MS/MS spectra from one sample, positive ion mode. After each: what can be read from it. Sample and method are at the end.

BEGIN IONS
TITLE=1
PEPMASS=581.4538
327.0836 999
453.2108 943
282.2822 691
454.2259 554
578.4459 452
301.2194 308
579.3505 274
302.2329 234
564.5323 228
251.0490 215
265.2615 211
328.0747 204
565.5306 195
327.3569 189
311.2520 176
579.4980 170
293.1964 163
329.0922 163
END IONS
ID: Tentative composition C38H61O4+. This scan alone may not settle the call. Some main peaks are unassigned, so the spectrum may be mixed. It comes off at 10.5 min.

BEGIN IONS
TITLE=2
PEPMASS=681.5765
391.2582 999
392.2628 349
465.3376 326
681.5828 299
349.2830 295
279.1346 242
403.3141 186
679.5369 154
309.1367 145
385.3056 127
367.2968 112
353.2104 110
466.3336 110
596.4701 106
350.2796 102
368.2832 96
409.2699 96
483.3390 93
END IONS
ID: Tentative composition C40H77N2O6+. This scan alone may not settle the call. It comes off at 9.9 min.

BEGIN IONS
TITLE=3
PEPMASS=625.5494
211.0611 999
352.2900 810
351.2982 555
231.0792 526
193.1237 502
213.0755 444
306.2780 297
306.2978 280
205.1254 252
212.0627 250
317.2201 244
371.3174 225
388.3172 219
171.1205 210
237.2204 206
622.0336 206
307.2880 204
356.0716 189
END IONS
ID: Ion formula C37H73N2O5+; adduct and structure open. This scan alone may not settle the call. It comes off at 10.4 min.

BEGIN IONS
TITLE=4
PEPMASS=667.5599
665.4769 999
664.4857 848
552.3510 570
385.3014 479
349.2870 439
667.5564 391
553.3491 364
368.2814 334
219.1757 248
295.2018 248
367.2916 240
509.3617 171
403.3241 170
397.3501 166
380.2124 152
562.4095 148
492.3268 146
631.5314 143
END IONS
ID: Tentative composition C39H75N2O6+. This scan alone may not settle the call. Some main peaks are unassigned, so the spectrum may be mixed. It comes off at 10.1 min.

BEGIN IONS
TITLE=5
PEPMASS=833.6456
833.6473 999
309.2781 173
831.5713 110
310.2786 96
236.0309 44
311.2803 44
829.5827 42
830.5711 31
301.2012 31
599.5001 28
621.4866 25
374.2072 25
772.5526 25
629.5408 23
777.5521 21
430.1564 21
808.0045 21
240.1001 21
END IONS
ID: Ion formula C48H90NaO9+; adduct and structure open. This ion alone may not settle the call. It comes off at 10.5 min.

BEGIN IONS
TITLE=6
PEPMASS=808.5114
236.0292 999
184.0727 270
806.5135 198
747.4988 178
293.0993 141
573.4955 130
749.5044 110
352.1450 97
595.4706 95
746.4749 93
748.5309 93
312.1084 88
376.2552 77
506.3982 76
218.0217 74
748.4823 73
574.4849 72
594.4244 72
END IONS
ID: A weak lead: PS 38:6, C44H74NO10P, [M+H]+. Confidence 0.58. It comes off at 10.0 min.
Peak assignments: 747.4988: C43H72O8P+ (loss of CH3NO2); 746.4749: C42H69NO8P+ (loss of C2H6O2); 574.4849: C36H64NO4+; 312.1084: C14H18NO7+; 293.0993: C8H22O9P+; 218.0217: C7H9NO5P+; 184.0727: C5H15NO4P+

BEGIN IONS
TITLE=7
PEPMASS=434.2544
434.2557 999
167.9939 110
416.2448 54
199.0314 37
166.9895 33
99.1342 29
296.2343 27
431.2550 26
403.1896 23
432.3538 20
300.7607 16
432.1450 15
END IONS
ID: Tentative composition C24H36NO6+. This scan alone may not settle the call. It comes off at 10.7 min.

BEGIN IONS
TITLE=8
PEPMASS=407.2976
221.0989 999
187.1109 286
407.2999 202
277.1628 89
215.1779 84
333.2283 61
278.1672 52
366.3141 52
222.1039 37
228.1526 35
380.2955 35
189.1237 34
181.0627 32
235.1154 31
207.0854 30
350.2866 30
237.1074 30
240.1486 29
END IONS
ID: Unassigned. It comes off at 9.8 min.

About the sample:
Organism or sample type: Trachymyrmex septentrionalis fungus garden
Acquired on: maXis
Study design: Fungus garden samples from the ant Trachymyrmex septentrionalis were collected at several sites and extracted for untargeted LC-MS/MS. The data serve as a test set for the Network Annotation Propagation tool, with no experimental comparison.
Method: C18 reversed phase, ESI, maXis Q-TOF
Extract: dichloromethane/methanol
Material: fungus garden
Data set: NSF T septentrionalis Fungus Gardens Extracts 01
